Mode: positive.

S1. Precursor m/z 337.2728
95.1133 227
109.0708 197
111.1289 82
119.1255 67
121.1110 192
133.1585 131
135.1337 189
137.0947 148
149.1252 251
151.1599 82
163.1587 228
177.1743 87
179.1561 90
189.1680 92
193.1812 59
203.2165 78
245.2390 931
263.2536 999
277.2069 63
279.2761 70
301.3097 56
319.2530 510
Tentative composition C21H37O3+. This scan alone may not settle the call. It comes off at 1355 s.

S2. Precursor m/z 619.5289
95.0852 216 C7H11+
97.1009 145 C7H13+
109.1010 199 C8H13+
111.1166 80 C8H15+
121.1011 135 C9H13+
123.1167 123 C9H15+
133.1011 80 C10H13+
135.1167 129 C10H15+
137.1325 83 C10H17+
147.1167 83 C11H15+
149.1324 98 C11H17+
161.1323 71 C12H17+
163.1482 70 C12H19+
175.1481 70 C13H19+
263.2367 100 C18H31O+
337.2734 106 C21H37O3+
339.2886 77 C21H39O3+
509.4715 94 C36H61O+
527.4820 626 C36H63O2+ (loss of C3H8O3)
545.4926 607 C36H65O3+ (loss of C3H6O2)
601.5186 473 C39H69O4+ (loss of H2O)
619.5289 999 precursor
Ion C39H71O5+, likely [M+H]+ of C39H70O5; structure open. It comes off at 1355 s.

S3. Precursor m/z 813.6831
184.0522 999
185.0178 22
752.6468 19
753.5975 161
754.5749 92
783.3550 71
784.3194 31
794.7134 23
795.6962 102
A weak lead: SM 42:2;O2, C47H93N2O6P, [M+H]+. It comes off at 1362 s.

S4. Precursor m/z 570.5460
93.0695 27 C7H9+
95.0852 241 C7H11+
96.0916 29
97.1012 62 C7H13+
107.0852 26 C8H11+
109.1010 151 C8H13+
111.1171 39 C8H15+
121.1010 117 C9H13+
123.1167 85 C9H15+
135.1167 120 C10H15+
137.1325 40 C10H17+
149.1324 57 C11H17+
151.1482 23 C11H19+
158.1918 19
163.1480 19 C12H19+
172.2077 24
207.2107 24 C15H27+
225.2212 141 C15H29O+
254.2858 77
272.2962 161
299.2580 23 C18H35O3+
570.5466 999 precursor
Tentative composition C35H72NO4+. This scan alone may not settle the call. It comes off at 1364 s.

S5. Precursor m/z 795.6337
146.9819 165 C2H5NaO4P+
184.0733 16
572.5764 31
590.5879 26
612.5687 999
613.5729 272
736.5620 353 C41H80NNaO6P+ (loss of C3H9N)
737.5653 107
795.6356 24 precursor
Ion C44H89N2NaO6P+, likely [M+Na]+ of C44H89N2O6P; structure open. Likely class: Sphingolipids. It comes off at 1364 s.

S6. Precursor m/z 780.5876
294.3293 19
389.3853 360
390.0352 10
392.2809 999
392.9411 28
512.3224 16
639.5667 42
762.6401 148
Composition C45H83NO7P+; not identified further. This scan alone may not settle the call. It comes off at 1368 s.

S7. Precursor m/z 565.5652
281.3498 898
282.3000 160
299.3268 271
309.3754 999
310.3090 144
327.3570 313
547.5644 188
Tentative composition C36H73N2O2+. This scan alone may not settle the call. Some main peaks are unassigned, so the spectrum may be mixed. It comes off at 1372 s.

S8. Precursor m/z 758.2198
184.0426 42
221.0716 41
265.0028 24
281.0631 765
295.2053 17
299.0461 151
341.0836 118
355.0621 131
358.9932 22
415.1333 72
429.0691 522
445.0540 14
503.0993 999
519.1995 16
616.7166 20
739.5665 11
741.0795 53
Reads as siloxane background ion. This scan alone may not settle the call. It comes off at 1374 s.

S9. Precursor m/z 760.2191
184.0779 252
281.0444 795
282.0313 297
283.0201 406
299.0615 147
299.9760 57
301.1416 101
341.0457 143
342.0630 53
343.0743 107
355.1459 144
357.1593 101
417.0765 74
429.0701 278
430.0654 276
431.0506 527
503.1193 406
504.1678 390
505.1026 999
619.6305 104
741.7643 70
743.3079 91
Reads as siloxane background ion. This scan alone may not settle the call. It comes off at 1375 s.

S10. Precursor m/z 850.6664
184.0608 999 C8H10NO4+
184.9500 29
564.5545 27
667.6568 13
791.7446 18
792.6742 26
A weak lead: PC 42:3, C50H94NO8P, [M+H-H2O]+. It comes off at 1375 s.

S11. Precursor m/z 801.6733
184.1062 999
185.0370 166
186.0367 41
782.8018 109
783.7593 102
Tentative composition C46H92N2O6P+. The selected precursor is its M+2 isotope peak. It comes off at 1376 s.

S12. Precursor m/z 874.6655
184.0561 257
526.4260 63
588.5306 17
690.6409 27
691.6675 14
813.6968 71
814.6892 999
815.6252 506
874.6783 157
Tentative composition C52H93NO7P+. This scan alone may not settle the call. It comes off at 1377 s.

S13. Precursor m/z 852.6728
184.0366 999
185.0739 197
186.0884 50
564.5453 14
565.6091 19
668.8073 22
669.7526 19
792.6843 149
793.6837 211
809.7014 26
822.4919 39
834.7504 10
A weak lead: PC O-42:5, C50H92NO7P, [M+H]+. The selected precursor is its M+2 isotope peak. It comes off at 1377 s.

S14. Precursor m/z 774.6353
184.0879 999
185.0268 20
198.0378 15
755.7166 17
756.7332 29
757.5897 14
A weak lead: PC O-36:1, C44H88NO7P, [M+H]+. It comes off at 1379 s.

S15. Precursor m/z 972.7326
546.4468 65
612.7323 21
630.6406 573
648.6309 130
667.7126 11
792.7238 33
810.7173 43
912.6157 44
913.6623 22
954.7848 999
Tentative composition C54H102NO13+. This scan alone may not settle the call. Some main peaks are unassigned, so the spectrum may be mixed. It comes off at 1381 s.

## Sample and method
Instrument: LTQ Velos ETD
Study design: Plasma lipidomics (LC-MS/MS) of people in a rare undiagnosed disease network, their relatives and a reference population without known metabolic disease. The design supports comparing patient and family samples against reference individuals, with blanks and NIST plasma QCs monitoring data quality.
Method: LC-MS/MS lipidomics positive mode
Run type: pooled QC
Title: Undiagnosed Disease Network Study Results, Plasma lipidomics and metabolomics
